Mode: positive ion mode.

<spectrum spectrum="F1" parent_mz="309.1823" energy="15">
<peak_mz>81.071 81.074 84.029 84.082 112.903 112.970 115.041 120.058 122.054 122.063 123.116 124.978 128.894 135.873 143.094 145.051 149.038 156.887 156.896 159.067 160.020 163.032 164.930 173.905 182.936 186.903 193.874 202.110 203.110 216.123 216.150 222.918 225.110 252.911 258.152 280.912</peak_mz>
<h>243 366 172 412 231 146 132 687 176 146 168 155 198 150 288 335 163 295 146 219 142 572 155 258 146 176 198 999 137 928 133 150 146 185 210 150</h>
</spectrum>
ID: No formula scored well. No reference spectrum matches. Observed at 304 s.

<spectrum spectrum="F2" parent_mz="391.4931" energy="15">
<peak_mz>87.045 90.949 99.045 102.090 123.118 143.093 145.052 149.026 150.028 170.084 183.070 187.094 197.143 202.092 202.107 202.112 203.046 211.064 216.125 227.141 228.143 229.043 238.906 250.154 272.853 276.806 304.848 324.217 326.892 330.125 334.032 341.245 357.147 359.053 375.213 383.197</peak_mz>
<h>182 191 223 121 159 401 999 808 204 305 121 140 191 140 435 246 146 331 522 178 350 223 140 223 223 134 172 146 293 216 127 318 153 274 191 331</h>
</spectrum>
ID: No formula scored well. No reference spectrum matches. The spectrum may be mixed. Observed at 310 s.

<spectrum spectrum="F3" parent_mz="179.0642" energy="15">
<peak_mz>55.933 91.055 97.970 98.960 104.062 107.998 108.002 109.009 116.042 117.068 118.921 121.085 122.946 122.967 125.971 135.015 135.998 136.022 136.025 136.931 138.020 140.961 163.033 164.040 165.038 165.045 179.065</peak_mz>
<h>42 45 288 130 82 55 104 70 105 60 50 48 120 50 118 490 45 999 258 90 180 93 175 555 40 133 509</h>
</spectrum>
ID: Ion formula probably C9H11N2S+. The call may need more than this one scan. Observed at 325 s.

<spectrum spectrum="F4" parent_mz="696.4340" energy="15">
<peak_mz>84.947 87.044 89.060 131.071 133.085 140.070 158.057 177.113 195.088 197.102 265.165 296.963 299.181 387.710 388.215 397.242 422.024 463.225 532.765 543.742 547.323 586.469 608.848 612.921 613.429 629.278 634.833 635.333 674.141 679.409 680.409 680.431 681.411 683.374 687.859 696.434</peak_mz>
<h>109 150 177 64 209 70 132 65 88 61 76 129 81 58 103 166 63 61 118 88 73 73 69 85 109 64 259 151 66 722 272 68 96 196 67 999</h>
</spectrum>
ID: Ion formula probably C30H66NO16+. This scan alone may not settle the call. Estimated probability 0.73. Observed at 325 s.
Peaks: 696.434 C30H66NO16+ precursor | 680.409 C29H62NO16+ (loss of CH4) | 679.409 C30H63O16+ (loss of NH3) | 299.181 C23H23+ | 265.165 C12H25O6+ | 197.102 C7H17O6+ | 195.088 C10H13NO3+• | 177.113 C8H17O4+ | 133.085 C6H13O3+ | 131.071 C6H11O3+ | 89.060 C4H9O2+ | 87.044 C4H7O2+

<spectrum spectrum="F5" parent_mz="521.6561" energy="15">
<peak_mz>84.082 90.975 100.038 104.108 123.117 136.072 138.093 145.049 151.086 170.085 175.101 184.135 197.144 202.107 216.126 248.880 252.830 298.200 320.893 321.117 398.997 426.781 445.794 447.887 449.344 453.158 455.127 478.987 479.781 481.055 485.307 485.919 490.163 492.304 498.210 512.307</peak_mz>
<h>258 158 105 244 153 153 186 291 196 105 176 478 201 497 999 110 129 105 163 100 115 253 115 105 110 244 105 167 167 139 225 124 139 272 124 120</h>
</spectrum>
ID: No formula scored well. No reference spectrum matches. The spectrum may be mixed. Observed at 310 s.

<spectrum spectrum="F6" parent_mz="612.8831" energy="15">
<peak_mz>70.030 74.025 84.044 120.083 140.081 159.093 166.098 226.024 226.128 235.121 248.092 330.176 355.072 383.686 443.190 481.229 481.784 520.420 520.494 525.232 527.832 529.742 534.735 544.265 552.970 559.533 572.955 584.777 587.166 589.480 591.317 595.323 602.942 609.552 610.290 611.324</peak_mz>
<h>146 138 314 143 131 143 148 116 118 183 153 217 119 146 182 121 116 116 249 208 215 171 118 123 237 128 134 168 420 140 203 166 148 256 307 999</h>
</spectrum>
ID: No formula scored well. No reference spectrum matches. The spectrum may be mixed. Observed at 354 s.

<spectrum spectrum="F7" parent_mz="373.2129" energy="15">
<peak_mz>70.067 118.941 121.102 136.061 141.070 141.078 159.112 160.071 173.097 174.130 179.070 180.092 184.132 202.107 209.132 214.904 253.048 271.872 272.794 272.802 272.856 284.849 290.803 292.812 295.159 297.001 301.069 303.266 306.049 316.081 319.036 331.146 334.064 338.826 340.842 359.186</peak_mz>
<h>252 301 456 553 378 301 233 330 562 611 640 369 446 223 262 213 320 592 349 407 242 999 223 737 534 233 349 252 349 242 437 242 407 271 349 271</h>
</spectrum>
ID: No formula scored well. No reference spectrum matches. Observed at 358 s.

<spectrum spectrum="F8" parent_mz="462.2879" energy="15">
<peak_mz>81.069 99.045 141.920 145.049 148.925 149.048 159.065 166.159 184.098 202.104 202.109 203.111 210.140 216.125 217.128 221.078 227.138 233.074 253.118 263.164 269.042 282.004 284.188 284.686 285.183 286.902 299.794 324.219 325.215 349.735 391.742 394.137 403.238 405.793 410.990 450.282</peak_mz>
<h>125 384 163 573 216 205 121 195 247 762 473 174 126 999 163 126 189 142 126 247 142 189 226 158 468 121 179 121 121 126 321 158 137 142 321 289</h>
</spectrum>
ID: No formula scored well. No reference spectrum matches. The spectrum may be mixed. Observed at 342 s.

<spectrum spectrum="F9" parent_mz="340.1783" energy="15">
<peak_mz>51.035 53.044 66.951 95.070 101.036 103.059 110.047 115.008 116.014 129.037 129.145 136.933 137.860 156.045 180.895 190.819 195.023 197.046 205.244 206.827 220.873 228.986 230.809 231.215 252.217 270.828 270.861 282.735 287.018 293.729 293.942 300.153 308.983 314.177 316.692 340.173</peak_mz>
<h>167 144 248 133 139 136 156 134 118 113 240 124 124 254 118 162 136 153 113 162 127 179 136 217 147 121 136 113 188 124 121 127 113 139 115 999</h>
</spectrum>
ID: Reads as multiply charged ion. This ion alone may not settle the call. Estimated probability 0.90. Observed at 298 s.

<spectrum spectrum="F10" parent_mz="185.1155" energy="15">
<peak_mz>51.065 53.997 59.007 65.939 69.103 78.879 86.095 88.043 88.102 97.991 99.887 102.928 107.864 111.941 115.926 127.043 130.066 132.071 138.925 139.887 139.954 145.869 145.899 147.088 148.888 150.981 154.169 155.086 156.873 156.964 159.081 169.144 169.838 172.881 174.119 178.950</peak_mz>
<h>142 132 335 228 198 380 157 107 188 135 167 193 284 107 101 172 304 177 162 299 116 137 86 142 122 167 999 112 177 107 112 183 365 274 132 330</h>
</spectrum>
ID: No formula scored well. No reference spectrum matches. Observed at 327 s.

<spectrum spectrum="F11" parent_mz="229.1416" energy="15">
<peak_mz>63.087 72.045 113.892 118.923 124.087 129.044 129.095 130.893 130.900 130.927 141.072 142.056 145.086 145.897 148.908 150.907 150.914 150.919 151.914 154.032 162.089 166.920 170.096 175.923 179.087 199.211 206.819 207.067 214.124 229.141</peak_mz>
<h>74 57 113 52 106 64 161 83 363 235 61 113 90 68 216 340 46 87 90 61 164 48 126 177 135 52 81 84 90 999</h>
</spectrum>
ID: No formula scored well. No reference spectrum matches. Observed at 341 s.

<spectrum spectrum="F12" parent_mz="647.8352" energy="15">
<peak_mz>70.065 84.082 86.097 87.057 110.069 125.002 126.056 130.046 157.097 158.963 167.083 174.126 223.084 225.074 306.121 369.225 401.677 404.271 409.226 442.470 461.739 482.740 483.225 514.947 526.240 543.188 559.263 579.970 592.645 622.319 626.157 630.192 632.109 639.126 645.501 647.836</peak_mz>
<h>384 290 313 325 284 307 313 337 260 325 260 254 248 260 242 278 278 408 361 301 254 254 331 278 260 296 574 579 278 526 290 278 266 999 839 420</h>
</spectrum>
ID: No formula scored well. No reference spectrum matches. The spectrum may be mixed. Observed at 288 s.

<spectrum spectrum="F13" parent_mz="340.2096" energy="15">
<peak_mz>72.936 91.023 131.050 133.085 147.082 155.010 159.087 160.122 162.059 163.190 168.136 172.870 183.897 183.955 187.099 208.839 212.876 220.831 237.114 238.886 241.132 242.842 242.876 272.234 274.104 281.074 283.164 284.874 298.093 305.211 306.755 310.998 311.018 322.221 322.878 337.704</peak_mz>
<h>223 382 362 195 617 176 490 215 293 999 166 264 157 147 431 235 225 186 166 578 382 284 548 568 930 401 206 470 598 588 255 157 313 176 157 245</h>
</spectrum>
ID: Reads as multiply charged ion. This ion alone may not settle the call. Estimated probability 0.90. Observed at 336 s.

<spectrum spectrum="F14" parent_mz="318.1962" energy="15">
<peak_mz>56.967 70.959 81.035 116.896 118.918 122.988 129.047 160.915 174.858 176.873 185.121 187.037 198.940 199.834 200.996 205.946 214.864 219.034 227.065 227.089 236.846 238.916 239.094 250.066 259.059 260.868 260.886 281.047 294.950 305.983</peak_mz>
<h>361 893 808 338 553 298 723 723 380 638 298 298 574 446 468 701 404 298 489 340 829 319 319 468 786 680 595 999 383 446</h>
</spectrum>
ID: Reads as multiply charged ion. This ion alone may not settle the call. Estimated probability 0.90. Observed at 302 s.

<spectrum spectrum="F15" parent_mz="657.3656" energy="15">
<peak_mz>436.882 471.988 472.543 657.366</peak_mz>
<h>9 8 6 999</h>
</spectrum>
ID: Ion formula C28H58NaO15+; adduct and structure open. This ion alone may not settle the call. Observed at 300 s.

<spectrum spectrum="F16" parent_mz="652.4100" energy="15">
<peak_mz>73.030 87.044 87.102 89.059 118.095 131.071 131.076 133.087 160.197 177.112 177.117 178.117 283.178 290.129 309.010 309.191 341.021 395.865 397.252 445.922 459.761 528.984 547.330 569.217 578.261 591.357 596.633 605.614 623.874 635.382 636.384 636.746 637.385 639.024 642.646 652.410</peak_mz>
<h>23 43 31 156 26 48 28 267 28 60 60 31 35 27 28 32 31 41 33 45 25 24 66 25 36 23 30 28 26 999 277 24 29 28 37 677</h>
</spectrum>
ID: Likely HO-PEG14-OH, OCCOCCOCCOCCOCCOCCOCCOCCOCCOCCOCCOCCOCCOCCO (C28H58O15, [M+NH4]+). Class: Organooxygen compounds. Estimated probability 0.78. Observed at 288 s.
Chance of each structure for C28H58O15 [M+NH4]+: HO-PEG14-OH, OCCOCCOCCOCCOCCOCCOCCOCCOCCOCCOCCOCCOCCOCCO, p=0.78 | other, p=0.22
Peaks: 652.410 C28H62NO15+ precursor | 635.382 C28H59O15+ (loss of NH3) | 547.330 C24H51O13+ from *OCCOCCOCCOCCOCCOCCOCCOCCOCCOCCOCCOCCO | 177.112 C8H17O4+ from *CCOCCOCCOCCO | 133.087 C6H13O3+ from *CCOCCOCCO | 131.071 C6H11O3+ | 89.059 C4H9O2+ from *CCOCCO | 87.044 C4H7O2+

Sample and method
Instrument: Waters SYNAPT G2-S
